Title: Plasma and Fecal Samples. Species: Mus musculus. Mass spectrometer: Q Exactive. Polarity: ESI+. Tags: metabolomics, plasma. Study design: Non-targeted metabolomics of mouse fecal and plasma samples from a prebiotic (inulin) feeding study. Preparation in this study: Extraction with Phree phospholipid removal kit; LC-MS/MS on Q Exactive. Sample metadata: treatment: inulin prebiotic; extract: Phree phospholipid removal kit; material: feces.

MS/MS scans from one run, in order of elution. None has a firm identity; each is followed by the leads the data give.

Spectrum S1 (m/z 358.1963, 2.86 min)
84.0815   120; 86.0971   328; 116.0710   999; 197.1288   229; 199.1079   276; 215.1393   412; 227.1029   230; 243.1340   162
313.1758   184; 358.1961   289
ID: Precursor loses CH3NO to 313.1758. [M+H]+ of C16H27N3O6; a weak lead is Glu-Leu-Pro, CC(C)CC(NC(=O)C(N)CCC(=O)O)C(=O)N1CCCC1C(=O)O or something close to it. Class: Carboxylic acids and derivatives.
Structure candidates for C16H27N3O6 [M+H]+, most likely first: Glu-Leu-Pro, CC(C)CC(NC(=O)C(N)CCC(=O)O)C(=O)N1CCCC1C(=O)O, p=27% | Glu-Ile-Pro, CCC(C)C(NC(=O)C(N)CCC(=O)O)C(=O)N1CCCC1C(=O)O, p=12% | not listed, p=61%

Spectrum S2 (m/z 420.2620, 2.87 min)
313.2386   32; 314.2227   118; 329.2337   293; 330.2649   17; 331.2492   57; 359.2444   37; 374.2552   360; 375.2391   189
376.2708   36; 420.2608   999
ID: Formula: undetermined. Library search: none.

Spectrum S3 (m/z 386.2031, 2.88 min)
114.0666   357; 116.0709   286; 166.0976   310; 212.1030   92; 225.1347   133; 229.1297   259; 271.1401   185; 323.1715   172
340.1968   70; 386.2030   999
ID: Fragments: 166.0976 C8H12N3O+, 116.0709 C5H10NO2+, 114.0666 C4H8N3O+. C16H28N5O6+; most likely C16H27N5O6 as [M+H]+. No structure assigned. Class: Carboxylic acids and derivatives.

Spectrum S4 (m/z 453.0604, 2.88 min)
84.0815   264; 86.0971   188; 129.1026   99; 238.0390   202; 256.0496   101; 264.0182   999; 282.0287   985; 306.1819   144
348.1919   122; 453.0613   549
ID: Low-mass fragments fit 129.1026 C6H13N2O+, 86.0971 C5H12N+, 84.0815 C5H10N+. Often a marker: 86.0971 (leucine or isoleucine immonium), 84.0815 (lysine or pipecolate immonium); isomers are possible. Formula candidates: C18H17N2O10S+ (score 0.38, explains 75%). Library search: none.

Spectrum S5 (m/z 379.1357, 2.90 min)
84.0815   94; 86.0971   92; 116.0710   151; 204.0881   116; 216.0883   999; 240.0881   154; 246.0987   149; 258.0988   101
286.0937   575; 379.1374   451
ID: C15H19N6O6+; most likely C15H18N6O6 as [M+H]+. No structure assigned.
Structure candidates for C15H18N6O6 [M+H]+, most likely first: COC(=O)NC(C(=O)O)C(O)Cc1c(C)nc2n(C)c3nc[nH]c3c(=O)n12 (in silico), p=22% | not listed, p=78%

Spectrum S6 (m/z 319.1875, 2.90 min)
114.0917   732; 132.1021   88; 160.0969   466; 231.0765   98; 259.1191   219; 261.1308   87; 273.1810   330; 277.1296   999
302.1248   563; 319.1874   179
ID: Low-mass fragments fit 132.1021 C6H14NO2+, 114.0917 C6H12NO+. Formula: undetermined. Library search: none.

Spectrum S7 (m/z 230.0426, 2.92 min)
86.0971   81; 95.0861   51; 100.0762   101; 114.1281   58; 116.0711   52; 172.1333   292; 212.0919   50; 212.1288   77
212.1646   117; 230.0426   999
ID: Composition C10H9NNaO4+; not identified further. This ion alone may not settle the call.

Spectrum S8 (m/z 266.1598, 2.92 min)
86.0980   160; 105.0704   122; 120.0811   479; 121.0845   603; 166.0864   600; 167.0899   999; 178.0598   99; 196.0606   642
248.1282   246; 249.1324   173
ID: Low-mass fragments fit 105.0704 C8H9+. Formula: undetermined. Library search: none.

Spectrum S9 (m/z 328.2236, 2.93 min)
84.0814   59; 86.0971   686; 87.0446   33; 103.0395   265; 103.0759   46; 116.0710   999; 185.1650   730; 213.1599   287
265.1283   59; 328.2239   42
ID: Assigned ions: 185.1650 C10H21N2O+, 116.0710 C5H10NO2+. [M+H]+ of C16H29N3O4; a weak lead is Leu-Val-Pro, CC(C)CC(N)C(=O)NC(C(=O)N1CCCC1C(=O)O)C(C)C or something close to it. Class: Carboxylic acids and derivatives.
Structure candidates for C16H29N3O4 [M+H]+, most likely first: Ile-Val-Pro, CCC(C)C(N)C(=O)NC(C(=O)N1CCCC1C(=O)O)C(C)C, p=10% | Val-Ile-Pro, CCC(C)C(NC(=O)C(N)C(C)C)C(=O)N1CCCC1C(=O)O, p=8% | Leu-Val-Pro, CC(C)CC(N)C(=O)NC(C(=O)N1CCCC1C(=O)O)C(C)C, p=6% | Val-Leu-Pro, CC(C)CC(NC(=O)C(N)C(C)C)C(=O)N1CCCC1C(=O)O, p=4% | not listed, p=72%

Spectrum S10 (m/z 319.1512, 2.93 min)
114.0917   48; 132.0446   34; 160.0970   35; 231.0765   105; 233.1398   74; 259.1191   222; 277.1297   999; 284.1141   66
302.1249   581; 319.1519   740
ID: Precursor loses NH3 to 302.1249. Main product ions: 302.1249 C14H16N5O3+, 277.1297 C13H17N4O3+, 259.1191 C13H15N4O2+. Best ion formula, uncertain: C14H19N6O3+.

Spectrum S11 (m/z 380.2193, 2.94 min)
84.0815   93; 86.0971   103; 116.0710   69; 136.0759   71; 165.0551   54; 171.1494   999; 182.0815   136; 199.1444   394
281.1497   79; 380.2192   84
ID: [M+H]+ of C19H29N3O5; a weak lead is Val-Val-Tyr, CC(C)C(N)C(=O)NC(C(=O)NC(Cc1ccc(O)cc1)C(=O)O)C(C)C or something close to it. Class: Polypeptides.
Structure candidates for C19H29N3O5 [M+H]+, most likely first: Val-Val-Tyr, CC(C)C(N)C(=O)NC(C(=O)NC(Cc1ccc(O)cc1)C(=O)O)C(C)C, p=64% | not listed, p=36%

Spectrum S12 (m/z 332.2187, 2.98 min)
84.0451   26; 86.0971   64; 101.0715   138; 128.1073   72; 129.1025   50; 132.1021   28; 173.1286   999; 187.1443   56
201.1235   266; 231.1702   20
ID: C15H30N3O5+; most likely C15H29N3O5 as [M+H]+. No structure assigned.
Structure candidates for C15H29N3O5 [M+H]+, most likely first: Thr-Val-Leu, CC(C)CC(NC(=O)C(NC(=O)C(N)C(C)O)C(C)C)C(=O)O, p=21% | Thr-Val-Ile, CCC(C)C(NC(=O)C(NC(=O)C(N)C(C)O)C(C)C)C(=O)O, p=9% | not listed, p=70%

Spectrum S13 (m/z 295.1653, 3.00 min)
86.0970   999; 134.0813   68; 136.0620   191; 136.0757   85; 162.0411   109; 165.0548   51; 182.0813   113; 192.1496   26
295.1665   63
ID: Fragment formulas: 182.0813 C9H12NO3+, 136.0757 C8H10NO+, 134.0813 C5H12NO3+, 86.0970 C5H12N+. [M+H]+ of C15H22N2O4; probably H-Leu-Tyr-OH, CC(C)CC(N)C(=O)NC(Cc1ccc(O)cc1)C(=O)O or a near isomer. Class: Carboxylic acids and derivatives.
Structure candidates for C15H22N2O4 [M+H]+, most likely first: H-Leu-Tyr-OH, CC(C)CC(N)C(=O)NC(Cc1ccc(O)cc1)C(=O)O, p=40% | Ile-Tyr, CCC(C)C(N)C(=O)NC(Cc1ccc(O)cc1)C(=O)O, p=11% | not listed, p=49%

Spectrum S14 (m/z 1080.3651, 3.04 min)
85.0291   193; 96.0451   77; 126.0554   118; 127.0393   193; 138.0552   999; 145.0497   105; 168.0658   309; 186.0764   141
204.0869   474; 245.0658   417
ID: Low-mass fragments fit 168.0658 C8H10NO3+, 138.0552 C7H8NO2+, 85.0291 C4H5O2+. Formula: undetermined. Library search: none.

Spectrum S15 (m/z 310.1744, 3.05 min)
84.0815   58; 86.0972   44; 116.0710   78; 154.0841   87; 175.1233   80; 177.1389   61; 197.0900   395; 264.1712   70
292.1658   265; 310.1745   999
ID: Peaks explained: 197.0900 C7H14N2NaO3+, 175.1233 C11H15N2+, 154.0841 C6H13NNaO2+. C13H25N3NaO4+; most likely C13H25N3O4 as [M+Na]+. No structure assigned.

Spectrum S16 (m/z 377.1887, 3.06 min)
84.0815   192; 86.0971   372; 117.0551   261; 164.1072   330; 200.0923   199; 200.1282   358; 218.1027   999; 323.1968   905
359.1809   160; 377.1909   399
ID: Low-mass fragments fit 164.1072 C10H14NO+, 117.0551 C5H9O3+, 86.0971 C5H12N+. Often a marker: 86.0971 (leucine or isoleucine immonium); isomers are possible. Formula: undetermined. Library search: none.

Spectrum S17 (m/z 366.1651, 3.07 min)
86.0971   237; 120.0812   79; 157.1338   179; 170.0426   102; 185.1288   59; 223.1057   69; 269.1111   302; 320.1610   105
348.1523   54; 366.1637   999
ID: Precursor loses CH2O2 to 320.1610. Low-mass fragments fit 157.1338 C8H17N2O+, 120.0812 C8H10N+, 86.0971 C5H12N+. Often a marker: 120.0812 (phenylalanine immonium), 86.0971 (leucine or isoleucine immonium); isomers are possible. Formula: undetermined. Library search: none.

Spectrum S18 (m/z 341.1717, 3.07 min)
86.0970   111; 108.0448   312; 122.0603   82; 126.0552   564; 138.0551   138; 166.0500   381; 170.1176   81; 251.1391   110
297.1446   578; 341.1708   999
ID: Likely metal adduct ion.

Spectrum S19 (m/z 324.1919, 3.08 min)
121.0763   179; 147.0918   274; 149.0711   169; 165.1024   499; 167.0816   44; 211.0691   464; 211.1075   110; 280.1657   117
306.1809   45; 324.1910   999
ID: Fragment formulas: 280.1657 C14H22N3O3+, 211.1075 C10H15N2O3+, 165.1024 C9H13N2O+, 149.0711 C8H9N2O+, 147.0918 C9H11N2+, 121.0763 C7H9N2+. C16H26N3O4+; most likely C16H25N3O4 as [M+H]+. No structure assigned. Class: Carboxylic acids and derivatives.

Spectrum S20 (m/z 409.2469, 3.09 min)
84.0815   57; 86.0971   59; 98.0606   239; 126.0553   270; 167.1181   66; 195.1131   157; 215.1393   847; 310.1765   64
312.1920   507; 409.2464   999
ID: Low-mass fragments fit 126.0553 C6H8NO2+, 98.0606 C5H8NO+, 86.0971 C5H12N+. Formula: undetermined. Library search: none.

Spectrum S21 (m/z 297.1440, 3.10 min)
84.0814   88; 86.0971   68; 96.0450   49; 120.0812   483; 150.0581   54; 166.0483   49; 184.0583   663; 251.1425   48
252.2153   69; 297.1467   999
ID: Best ion formula, uncertain: C14H21N2O5+. The call may need more than this one scan.

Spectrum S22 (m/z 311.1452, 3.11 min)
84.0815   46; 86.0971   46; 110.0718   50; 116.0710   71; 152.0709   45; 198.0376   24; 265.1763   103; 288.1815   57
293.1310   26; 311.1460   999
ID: Low-mass fragments fit 116.0710 C5H10NO2+, 86.0971 C5H12N+, 84.0815 C5H10N+. Often a marker: 86.0971 (leucine or isoleucine immonium), 84.0815 (lysine or pipecolate immonium); isomers are possible. Formula: undetermined. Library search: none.

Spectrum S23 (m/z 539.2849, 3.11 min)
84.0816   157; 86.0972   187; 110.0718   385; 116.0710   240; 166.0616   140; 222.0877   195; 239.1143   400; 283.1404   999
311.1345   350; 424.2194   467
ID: Best ion formula, uncertain: C24H39N6O8+.

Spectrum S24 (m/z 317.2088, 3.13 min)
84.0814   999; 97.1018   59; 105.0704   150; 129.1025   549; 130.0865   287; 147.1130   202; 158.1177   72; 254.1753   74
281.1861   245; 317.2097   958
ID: Low-mass fragments fit 130.0865 C6H12NO2+, 129.1025 C6H13N2O+, 84.0814 C5H10N+. Often a marker: 84.0814 (lysine or pipecolate immonium); isomers are possible. Formula candidates: C16H25N6O+ (score 0.11, explains 56%). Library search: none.

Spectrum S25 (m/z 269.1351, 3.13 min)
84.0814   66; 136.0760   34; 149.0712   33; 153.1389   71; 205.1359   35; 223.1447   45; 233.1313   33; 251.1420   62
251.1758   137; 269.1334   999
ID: Formula: undetermined. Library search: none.

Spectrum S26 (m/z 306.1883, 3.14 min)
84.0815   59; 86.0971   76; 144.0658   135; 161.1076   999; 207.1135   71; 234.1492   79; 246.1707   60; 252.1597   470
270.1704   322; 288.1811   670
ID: Low-mass fragments fit 86.0971 C5H12N+, 84.0815 C5H10N+. Formula: undetermined. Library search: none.

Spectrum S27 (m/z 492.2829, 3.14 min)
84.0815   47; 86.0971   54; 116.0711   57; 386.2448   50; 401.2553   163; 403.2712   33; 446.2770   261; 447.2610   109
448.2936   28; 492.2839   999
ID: Precursor loses CO2 to 448.2936, CH3NO to 447.2610, CH2O2 to 446.2770. Best ion formula, uncertain: C24H38N5O6+.
Structure candidates for C24H37N5O6 [M+H]+, most likely first: O=COCN1CCCN2CCN(CC(=O)O)CCCN(CC1)CC(Cc1ccc([N+](=O)[O-])cc1)C2, p=34% | not listed, p=66%

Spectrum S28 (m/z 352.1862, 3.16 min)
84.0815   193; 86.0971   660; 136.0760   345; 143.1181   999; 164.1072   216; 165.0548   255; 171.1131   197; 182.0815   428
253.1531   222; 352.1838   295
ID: Peaks explained: 143.1181 C7H15N2O+, 86.0971 C5H12N+. [M+H]+ of C17H25N3O5; a weak lead is Gly-Leu-Tyr, CC(C)CC(NC(=O)CN)C(=O)NC(Cc1ccc(O)cc1)C(=O)O or something close to it.
Structure candidates for C17H25N3O5 [M+H]+, most likely first: Gly-Leu-Tyr, CC(C)CC(NC(=O)CN)C(=O)NC(Cc1ccc(O)cc1)C(=O)O, p=15% | Gly-Ile-Tyr, CCC(C)C(NC(=O)CN)C(=O)NC(Cc1ccc(O)cc1)C(=O)O, p=11% | not listed, p=74%

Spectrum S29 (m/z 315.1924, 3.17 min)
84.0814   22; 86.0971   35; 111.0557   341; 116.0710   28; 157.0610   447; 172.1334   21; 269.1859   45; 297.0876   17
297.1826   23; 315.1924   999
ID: Best ion formula, uncertain: C15H27N2O5+. This scan alone may not settle the call.

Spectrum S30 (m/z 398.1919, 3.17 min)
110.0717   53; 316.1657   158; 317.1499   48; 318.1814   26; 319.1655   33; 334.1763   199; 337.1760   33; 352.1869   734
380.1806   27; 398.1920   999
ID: Precursor loses CH2O2 to 352.1869, CH2O2 + H2O to 334.1763. Fragment formulas: 352.1869 C17H26N3O5+, 334.1763 C17H24N3O4+, 316.1657 C17H22N3O3+, 110.0717 C5H8N3+. Best ion formula, uncertain: C18H28N3O7+.
